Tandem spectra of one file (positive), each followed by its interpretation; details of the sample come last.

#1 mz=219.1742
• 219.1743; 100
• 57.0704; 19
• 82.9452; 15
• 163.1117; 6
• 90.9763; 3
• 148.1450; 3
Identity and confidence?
Losses from the precursor: C4H8 to 163.1117. Fragment formulas: 163.1117 C11H15O+, 57.0704 C4H9+. Likely formula C15H22O ([M+H]+, ion C15H23O+). Estimated probability 0.88. It comes off at 155 s.
Ranked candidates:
3,5-Di-tert-butylbenzaldehyde, CC(C)(C)c1cc(C=O)cc(C(C)(C)C)c1 as [M+H]+ 30%
3,5-Di-tert-butyl-4-hydroxybenzyl alcohol, CC(C)(C)c1cc(CO)cc(C(C)(C)C)c1O as [M+H-H2O]+ 4%
1-(4-tert-butylphenyl)-2,2-dimethylpropan-1-one, CC(C)(C)C(=O)c1ccc(C(C)(C)C)cc1 as [M+H]+ 4%
something else 62%

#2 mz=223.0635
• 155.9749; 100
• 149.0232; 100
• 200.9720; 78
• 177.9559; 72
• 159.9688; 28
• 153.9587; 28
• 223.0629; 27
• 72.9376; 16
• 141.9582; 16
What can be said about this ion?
Reads as inorganic or metal-containing ion. Estimated probability 0.80. It comes off at 155 s.

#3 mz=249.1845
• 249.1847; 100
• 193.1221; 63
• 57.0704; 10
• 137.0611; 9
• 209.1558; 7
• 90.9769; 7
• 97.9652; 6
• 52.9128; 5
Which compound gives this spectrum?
Losses from the precursor: C4H8 to 193.1221. [M+H]+ of C16H24O2; best candidate, uncertain: 3',5'-Bis(tert-butyl)-4'-hydroxyacetophenone, CC(=O)c1cc(C(C)(C)C)c(O)c(C(C)(C)C)c1. This scan alone may not settle the call. Estimated probability 0.63. It comes off at 153 s.
Ranked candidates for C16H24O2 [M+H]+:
3',5'-Bis(tert-butyl)-4'-hydroxyacetophenone, CC(=O)c1cc(C(C)(C)C)c(O)c(C(C)(C)C)c1 63%
3,5-ditert-butyl-2-methoxybenzaldehyde, COc1c(C=O)cc(C(C)(C)C)cc1C(C)(C)C 4%
something else 33%

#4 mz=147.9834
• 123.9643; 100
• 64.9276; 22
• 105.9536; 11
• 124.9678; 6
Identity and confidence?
Reads as inorganic or metal-containing ion. Estimated probability 0.80. It comes off at 144 s.

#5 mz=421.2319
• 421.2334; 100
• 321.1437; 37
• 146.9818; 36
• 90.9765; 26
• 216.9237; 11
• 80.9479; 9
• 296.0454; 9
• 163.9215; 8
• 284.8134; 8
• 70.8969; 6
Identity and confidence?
Fragment formulas: 321.1437 C12H27NaO6P+, 146.9818 C2H5NaO4P+. [M+Na]+ of C18H39O7P; probably Tri(butoxyethyl)phosphate, CCCCOCCOP(=O)(OCCOCCCC)OCCOCCCC or a near isomer. It comes off at 155 s.

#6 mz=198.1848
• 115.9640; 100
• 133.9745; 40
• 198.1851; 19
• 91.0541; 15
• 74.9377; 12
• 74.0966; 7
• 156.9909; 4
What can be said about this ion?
Tentative composition C12H24NO+. This scan alone may not settle the call. Much of the strong signal is not assigned to this ion. It comes off at 147 s.

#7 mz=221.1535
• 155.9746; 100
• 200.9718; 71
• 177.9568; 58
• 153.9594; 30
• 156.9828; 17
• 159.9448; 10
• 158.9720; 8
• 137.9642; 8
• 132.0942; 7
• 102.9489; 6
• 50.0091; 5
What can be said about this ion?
Composition C14H21O2+; not identified further. This scan alone may not settle the call. Much of the strong signal is not assigned to this ion. It comes off at 151 s.

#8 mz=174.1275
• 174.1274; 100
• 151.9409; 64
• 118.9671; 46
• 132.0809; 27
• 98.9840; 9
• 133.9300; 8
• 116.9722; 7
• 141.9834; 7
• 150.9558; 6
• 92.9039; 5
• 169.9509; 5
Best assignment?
Losses from the precursor: C3H6 to 132.0809. Composition C12H16N+; not identified further. This scan alone may not settle the call. It comes off at 143 s.

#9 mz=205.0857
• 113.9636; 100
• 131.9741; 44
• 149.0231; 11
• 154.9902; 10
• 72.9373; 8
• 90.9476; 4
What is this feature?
Losses from the precursor: C4H8 to 149.0231. Composition C12H13O3+; not identified further. This scan alone may not settle the call. Much of the strong signal is not assigned to this ion. It comes off at 157 s.

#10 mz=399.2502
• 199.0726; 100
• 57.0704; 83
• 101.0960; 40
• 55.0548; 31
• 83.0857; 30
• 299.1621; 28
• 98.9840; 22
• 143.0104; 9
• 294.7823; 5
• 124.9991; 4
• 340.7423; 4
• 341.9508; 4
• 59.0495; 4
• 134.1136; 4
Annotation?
Assigned ions: 199.0726 C6H16O5P+, 101.0960 C6H13O+, 57.0704 C4H9+, 55.0548 C4H7+. [M+H]+ of C18H39O7P; best candidate, uncertain: Tri(butoxyethyl)phosphate, CCCCOCCOP(=O)(OCCOCCCC)OCCOCCCC. Class: Organic phosphoric acids and derivatives. Estimated probability 0.55. It comes off at 155 s.
Ranked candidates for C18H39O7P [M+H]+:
Tri(butoxyethyl)phosphate, CCCCOCCOP(=O)(OCCOCCCC)OCCOCCCC 55%
something else 45%

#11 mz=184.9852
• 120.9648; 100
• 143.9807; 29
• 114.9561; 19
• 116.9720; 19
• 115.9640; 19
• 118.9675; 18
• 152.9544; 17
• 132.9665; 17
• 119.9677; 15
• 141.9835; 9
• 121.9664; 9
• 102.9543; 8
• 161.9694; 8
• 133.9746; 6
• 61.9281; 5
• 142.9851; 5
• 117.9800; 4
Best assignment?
Reads as inorganic or metal-containing ion. Estimated probability 0.80. It comes off at 142 s.

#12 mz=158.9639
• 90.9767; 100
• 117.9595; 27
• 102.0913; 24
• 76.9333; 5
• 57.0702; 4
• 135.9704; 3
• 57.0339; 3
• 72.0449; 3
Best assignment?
Reads as inorganic or metal-containing ion. Estimated probability 0.80. It comes off at 157 s.

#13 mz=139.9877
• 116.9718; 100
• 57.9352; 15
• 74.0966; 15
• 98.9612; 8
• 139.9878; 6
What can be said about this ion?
Reads as inorganic or metal-containing ion. This scan alone may not settle the call. Estimated probability 0.78. It comes off at 145 s.

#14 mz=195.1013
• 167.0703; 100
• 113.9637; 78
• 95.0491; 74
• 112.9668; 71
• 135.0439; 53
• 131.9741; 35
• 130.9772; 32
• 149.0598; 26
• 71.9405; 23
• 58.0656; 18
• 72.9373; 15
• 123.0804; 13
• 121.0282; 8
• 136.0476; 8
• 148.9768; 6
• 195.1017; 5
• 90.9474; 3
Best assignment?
Losses from the precursor: C2H4 to 167.0703, C2H6O to 149.0598. Main product ions: 167.0703 C9H11O3+, 149.0598 C9H9O2+, 135.0439 C8H7O2+, 123.0804 C8H11O+, 121.0282 C7H5O2+, 95.0491 C6H7O+. Tentatively Ethyl 4-ethoxybenzoate, CCOC(=O)c1ccc(OCC)cc1 or a related isomer (C11H14O3, [M+H]+). It comes off at 148 s.

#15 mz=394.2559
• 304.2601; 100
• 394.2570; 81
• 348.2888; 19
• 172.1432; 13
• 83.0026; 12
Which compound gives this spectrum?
Tentative composition C20H37NNaO5+. This scan alone may not settle the call. Estimated probability 0.89. It comes off at 152 s.
Ranked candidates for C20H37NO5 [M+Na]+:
2-(hexadecanoylamino)butanedioic acid, CCCCCCCCCCCCCCCC(=O)NC(CC(=O)O)C(=O)O 13%
something else 87%

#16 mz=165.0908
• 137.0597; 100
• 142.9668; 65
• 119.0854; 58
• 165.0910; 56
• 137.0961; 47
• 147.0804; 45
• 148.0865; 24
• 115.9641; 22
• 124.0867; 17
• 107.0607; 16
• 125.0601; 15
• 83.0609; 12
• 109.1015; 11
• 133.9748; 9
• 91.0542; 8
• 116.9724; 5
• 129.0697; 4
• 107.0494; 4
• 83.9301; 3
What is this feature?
Losses from the precursor: H2O to 147.0804, CO to 137.0961, C2H4 to 137.0597, CH2O2 to 119.0854. Likely formula C10H12O2 ([M+H]+, ion C10H13O2+). Estimated probability 0.81. It comes off at 152 s.
Ranked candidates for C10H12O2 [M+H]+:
Thymoquinone, CC1=CC(=O)C(C(C)C)=CC1=O 18%
3-methyl-6-propan-2-ylcyclohexa-3,5-diene-1,2-dione, CC1=CC=C(C(C)C)C(=O)C1=O 9%
2-methyl-6-propan-2-ylcyclohexa-2,5-diene-1,4-dione, CC1=CC(=O)C=C(C(C)C)C1=O 7%
2-ethylidene-4-propan-2-ylcyclopent-4-ene-1,3-dione, CC=C1C(=O)C=C(C(C)C)C1=O 5%
2,6-dimethyl-2,3-dihydro-1-benzofuran-4-ol, Cc1cc(O)c2c(c1)OC(C)C2 4%
something else 57%

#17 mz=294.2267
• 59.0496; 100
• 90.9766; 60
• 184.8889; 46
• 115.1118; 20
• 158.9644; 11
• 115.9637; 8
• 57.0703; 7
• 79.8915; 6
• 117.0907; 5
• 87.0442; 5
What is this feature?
Fragments: 117.0907 C6H13O2+, 115.1118 C7H15O+, 59.0496 C3H7O+, 57.0703 C4H9+. Tentative composition C14H32NO5+. Estimated probability 0.82. It comes off at 149 s.

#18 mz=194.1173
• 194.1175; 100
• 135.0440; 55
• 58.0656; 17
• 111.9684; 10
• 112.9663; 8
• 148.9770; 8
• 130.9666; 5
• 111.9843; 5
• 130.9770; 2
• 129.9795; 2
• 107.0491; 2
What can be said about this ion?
Losses from the precursor: C3H9N to 135.0440. Peaks explained: 135.0440 C8H7O2+, 58.0656 C3H8N+. Likely formula C11H16NO2 ([M]+, ion C11H16NO2+). Estimated probability 0.73. It comes off at 154 s.
Ranked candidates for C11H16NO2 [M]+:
(4-carboxyphenyl)methyl-trimethylazanium, C[N+](C)(C)Cc1ccc(C(=O)O)cc1 32%
something else 68%

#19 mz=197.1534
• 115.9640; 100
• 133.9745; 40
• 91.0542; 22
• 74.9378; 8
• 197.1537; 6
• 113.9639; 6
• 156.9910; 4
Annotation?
Tentative composition C12H21O2+. Much of the strong signal is not assigned to this ion. It comes off at 150 s.

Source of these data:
Mass spectrometer: Q Exactive
Run type: blank
Study: ONR Primary - Rat - fecal
Tags: ONR, Stool, metabolomics, sleep, GNPS
